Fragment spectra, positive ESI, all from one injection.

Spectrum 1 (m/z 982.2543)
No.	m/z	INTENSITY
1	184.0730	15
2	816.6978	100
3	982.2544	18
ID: Likely siloxane background ion. A better scan would help confirm this. Retention 8.4 min.

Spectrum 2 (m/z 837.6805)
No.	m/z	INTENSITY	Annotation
1	184.0739	4
2	654.6163	9
3	778.6092	20	C44H86NNaO6P+ (loss of C3H9N)
4	816.7026	11
5	837.6805	100	precursor
ID: Ion C47H95N2NaO6P+, likely [M+Na]+ of C47H95N2O6P; structure open. Retention 8.6 min.

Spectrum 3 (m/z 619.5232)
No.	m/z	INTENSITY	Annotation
1	313.2734	13	C19H37O3+
2	341.3034	18	C21H41O3+
3	413.2681	7
4	579.5331	100
5	614.5732	7
6	619.5238	24	precursor
ID: Best ion formula, uncertain: C37H72NaO5+. Retention 8.5 min.

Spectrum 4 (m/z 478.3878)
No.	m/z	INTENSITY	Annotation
1	88.1126	100	C5H14N+
2	149.0230	87	C8H5O3+
3	165.0916	9	C10H13O2+
4	167.0337	24	C8H7O4+
5	191.0687	14	C11H11O3+
6	209.0785	14
7	279.1627	10
8	301.1423	5
9	391.2831	46	C24H39O4+ (loss of C5H13N)
10	413.2641	90
11	429.3737	30
12	478.3933	11	precursor
ID: Composition C29H52NO4+; not identified further. A better scan would help confirm this. Retention 8.5 min.

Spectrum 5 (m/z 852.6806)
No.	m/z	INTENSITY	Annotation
1	184.0725	17	C5H15NO4P+
2	794.6827	6
3	812.6111	6
4	812.6890	4
5	834.5867	5
6	834.6758	72	C50H93NO6P+ (loss of H2O)
7	852.6799	100	precursor
ID: Tentatively the lipid PC O-42:4 (C50H94NO7P, [M+H]+). A better scan would help confirm this. Retention 8.5 min.

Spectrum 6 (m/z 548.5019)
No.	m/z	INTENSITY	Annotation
1	107.0490	6	C7H7O+
2	149.0232	12
3	149.0592	47	C9H9O2+
4	163.1118	8	C11H15O+
5	167.0703	21	C9H11O3+
6	205.1210	4	C13H17O2+
7	219.0553	4
8	219.1733	4	C15H23O+
9	279.0936	9
10	279.1584	4
11	391.2846	20
12	419.3512	86	C27H47O3+ (loss of C8H19N)
13	436.3418	21
14	475.4135	100	C31H55O3+ (loss of C4H11N)
15	531.4753	15	C35H63O3+ (loss of NH3)
16	548.5014	67	precursor
ID: [M+NH4]+ of C35H62O3; probably Irganox 1076, CCCCCCCCCCCCCCCCCCOC(=O)CCc1cc(C(C)(C)C)c(O)c(C(C)(C)C)c1 or a near isomer. Class: Fatty Acyls. Retention 8.4 min.
Structure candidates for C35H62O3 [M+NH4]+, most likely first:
- 0.75 Irganox 1076, CCCCCCCCCCCCCCCCCCOC(=O)CCc1cc(C(C)(C)C)c(O)c(C(C)(C)C)c1
- 0.03 octadecyl 3-(2,3-ditert-butyl-4-hydroxyphenyl)propanoate, CCCCCCCCCCCCCCCCCCOC(=O)CCc1ccc(O)c(C(C)(C)C)c1C(C)(C)C
- 0.22 not listed

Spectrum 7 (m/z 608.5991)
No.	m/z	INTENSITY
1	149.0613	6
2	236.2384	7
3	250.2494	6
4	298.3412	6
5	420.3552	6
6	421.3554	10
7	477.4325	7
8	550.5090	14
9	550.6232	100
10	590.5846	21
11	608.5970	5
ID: Composition C39H78NO3+; not identified further. Some main peaks are unassigned, so the spectrum may be mixed. Retention 8.3 min.

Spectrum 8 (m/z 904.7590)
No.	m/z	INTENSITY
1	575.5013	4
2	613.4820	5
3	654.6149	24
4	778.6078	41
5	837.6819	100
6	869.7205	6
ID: Composition C55H102NO8+; not identified further. Retention 8.6 min.

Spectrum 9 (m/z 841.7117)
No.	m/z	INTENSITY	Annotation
1	184.0724	37	C5H15NO4P+
2	264.2676	27	C18H34N+
3	282.2787	6	C18H36NO+
4	579.5339	15
5	580.5390	17
6	586.5890	11	C40H76NO+
7	604.5991	96	C40H78NO2+
8	619.5292	8
9	622.6124	13	C40H80NO3+
10	632.6227	4
11	636.6274	8	C41H82NO3+
12	654.5626	9
13	654.6365	18
14	695.5411	5
15	841.7119	100	precursor
ID: Tentatively the lipid SM 44:2;O2 (C49H97N2O6P, [M+H]+). A better scan would help confirm this. Retention 8.5 min.

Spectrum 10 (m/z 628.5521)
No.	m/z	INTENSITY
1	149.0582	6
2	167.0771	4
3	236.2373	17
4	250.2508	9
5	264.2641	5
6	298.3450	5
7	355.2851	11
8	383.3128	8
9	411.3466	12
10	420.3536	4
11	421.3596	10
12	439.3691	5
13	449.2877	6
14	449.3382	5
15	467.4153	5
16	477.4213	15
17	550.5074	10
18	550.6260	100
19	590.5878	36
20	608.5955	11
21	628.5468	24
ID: Best ion formula, uncertain: C37H74NO6+. Some main peaks are unassigned, so the spectrum may be mixed. Retention 8.3 min.

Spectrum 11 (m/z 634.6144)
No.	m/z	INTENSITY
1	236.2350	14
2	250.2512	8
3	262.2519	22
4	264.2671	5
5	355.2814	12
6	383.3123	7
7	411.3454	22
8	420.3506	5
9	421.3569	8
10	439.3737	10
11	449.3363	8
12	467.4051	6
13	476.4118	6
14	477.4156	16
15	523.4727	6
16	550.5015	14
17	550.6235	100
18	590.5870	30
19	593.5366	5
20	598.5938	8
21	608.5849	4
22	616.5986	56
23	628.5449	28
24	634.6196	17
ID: Best ion formula, uncertain: C41H80NO3+. Retention 8.3 min.

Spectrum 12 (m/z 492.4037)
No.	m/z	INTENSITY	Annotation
1	102.1278	30	C6H16N+
2	149.0229	58	C8H5O3+
3	163.1061	4
4	165.0885	10
5	167.0345	32	C8H7O4+
6	191.0687	8	C11H11O3+
7	192.0727	4
8	209.0808	11	C11H13O4+
9	219.1375	5	C14H19O2+
10	279.1594	17	C16H23O4+
11	301.1424	13
12	317.2477	6	C21H33O2+ (loss of C9H21NO2)
13	363.1690	9
14	391.2793	41
15	413.2627	100
16	429.3708	52	C29H49O2+ (loss of CH5NO2)
17	478.3927	20
ID: Best ion formula, uncertain: C30H54NO4+. May be an in-source fragment. Retention 8.5 min.

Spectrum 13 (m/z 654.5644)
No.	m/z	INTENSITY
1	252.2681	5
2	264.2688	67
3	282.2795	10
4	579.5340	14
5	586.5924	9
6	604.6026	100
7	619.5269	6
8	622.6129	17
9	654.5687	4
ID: Best ion formula, uncertain: C39H76NO6+. A better scan would help confirm this. Some main peaks are unassigned, so the spectrum may be mixed. Retention 8.5 min.

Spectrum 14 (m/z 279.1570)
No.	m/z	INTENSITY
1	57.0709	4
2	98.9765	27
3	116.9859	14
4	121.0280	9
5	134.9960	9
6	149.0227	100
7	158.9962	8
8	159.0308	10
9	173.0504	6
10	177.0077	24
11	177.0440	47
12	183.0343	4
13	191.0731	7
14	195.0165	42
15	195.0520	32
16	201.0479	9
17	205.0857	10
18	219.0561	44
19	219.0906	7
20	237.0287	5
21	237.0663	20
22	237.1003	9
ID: Ion C16H23O4+, likely [M+H]+ of C16H22O4; structure open. Some main peaks are unassigned, so the spectrum may be mixed. Retention 8.4 min.

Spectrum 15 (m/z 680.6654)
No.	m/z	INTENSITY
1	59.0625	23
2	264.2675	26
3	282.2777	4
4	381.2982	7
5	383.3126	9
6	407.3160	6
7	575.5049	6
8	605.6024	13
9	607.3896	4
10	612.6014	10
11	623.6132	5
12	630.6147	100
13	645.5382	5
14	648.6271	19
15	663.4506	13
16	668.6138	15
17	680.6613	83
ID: Likely inorganic or metal-containing ion. A better scan would help confirm this. Retention 8.5 min.

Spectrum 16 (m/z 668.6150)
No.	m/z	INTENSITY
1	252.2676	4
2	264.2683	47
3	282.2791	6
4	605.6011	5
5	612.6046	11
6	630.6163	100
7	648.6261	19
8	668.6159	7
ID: Best ion formula, uncertain: C41H82NO5+. Retention 8.5 min.

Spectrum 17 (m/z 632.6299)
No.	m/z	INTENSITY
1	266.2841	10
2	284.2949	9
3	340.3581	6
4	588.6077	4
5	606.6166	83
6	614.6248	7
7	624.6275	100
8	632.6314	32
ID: Best ion formula, uncertain: C42H82NO2+. Retention 8.7 min.

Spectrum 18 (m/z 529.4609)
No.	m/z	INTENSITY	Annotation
1	57.0725	4
2	147.0431	35	C9H7O2+
3	165.0533	36	C9H9O3+
4	203.1038	15
5	221.1170	37	C13H17O3+
6	259.1682	49	C17H23O2+
7	277.1809	11	C17H25O3+
8	383.3295	31	C27H43O+ (loss of C8H18O2)
9	473.3941	9
10	508.5434	62
11	529.4612	100	precursor
ID: Composition C35H61O3+; not identified further. Retention 8.4 min.

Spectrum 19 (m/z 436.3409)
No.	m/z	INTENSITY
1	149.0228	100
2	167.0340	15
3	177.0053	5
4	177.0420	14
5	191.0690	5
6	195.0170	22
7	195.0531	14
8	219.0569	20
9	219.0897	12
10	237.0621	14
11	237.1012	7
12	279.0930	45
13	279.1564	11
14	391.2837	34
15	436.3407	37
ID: Best ion formula, uncertain: C26H46NO4+. Retention 8.4 min.

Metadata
Run type: pooled QC
Project: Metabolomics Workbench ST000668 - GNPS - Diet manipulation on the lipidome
Keywords: Metabolomics Workbench, ST000668, MS analysis
